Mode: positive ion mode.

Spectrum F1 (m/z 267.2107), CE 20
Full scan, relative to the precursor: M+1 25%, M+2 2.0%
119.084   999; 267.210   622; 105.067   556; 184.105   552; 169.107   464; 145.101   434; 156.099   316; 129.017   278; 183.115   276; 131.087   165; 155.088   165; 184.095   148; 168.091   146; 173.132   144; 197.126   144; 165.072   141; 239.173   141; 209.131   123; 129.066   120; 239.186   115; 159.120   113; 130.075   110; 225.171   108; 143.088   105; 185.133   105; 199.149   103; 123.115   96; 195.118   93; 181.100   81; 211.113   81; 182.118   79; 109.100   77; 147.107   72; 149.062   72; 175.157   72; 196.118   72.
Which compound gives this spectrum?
Best ion formula, uncertain: C20H27+. This ion alone may not settle the call. Some main peaks are unassigned, so the spectrum may be mixed. Retention time: 27 s.

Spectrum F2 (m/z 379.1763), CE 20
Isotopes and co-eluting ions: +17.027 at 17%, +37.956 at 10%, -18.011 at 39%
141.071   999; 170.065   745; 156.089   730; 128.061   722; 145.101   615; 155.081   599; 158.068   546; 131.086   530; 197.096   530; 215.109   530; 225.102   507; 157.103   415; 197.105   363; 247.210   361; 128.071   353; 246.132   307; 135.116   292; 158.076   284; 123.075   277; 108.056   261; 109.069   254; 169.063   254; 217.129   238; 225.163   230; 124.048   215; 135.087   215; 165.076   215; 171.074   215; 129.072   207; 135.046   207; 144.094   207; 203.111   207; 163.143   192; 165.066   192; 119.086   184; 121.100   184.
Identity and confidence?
Best ion formula, uncertain: C20H27O7+. This ion alone may not settle the call. Some main peaks are unassigned, so the spectrum may be mixed. Retention time: 27 s.

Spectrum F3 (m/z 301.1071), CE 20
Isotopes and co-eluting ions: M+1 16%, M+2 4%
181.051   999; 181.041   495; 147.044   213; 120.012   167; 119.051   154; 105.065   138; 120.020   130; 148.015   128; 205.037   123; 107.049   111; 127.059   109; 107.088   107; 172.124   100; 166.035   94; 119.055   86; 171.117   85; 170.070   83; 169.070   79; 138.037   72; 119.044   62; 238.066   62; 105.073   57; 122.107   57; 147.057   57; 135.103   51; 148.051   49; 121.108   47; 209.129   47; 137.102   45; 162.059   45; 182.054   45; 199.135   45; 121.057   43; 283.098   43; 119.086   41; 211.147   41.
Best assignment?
Tentatively Farrerol, Cc1c(O)c(C)c2c(c1O)C(=O)CC(c1ccc(O)cc1)O2 (C17H16O5, [M+H]+). (p = 0.58). Retention time: 27 s.
Structure candidates for C17H16O5 [M+H]+, most likely first: Farrerol, Cc1c(O)c(C)c2c(c1O)C(=O)CC(c1ccc(O)cc1)O2 (0.58); none of these (0.42)
Peak assignments: 107.049 C7H7O+; 119.086 C9H11+; 147.044 C9H7O2+; 171.117 C13H15+; 181.051 C9H9O4+; 283.098 C17H15O4+ loss of H2O

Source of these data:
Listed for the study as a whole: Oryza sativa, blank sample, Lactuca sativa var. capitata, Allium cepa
MS platform: Waters Xevo G2 Q-Tof
This injection: tissue: leaf, stem; organism: Helianthus annuus; cultivar: Big smile; growth med: soil (promix and vermiculite)
Data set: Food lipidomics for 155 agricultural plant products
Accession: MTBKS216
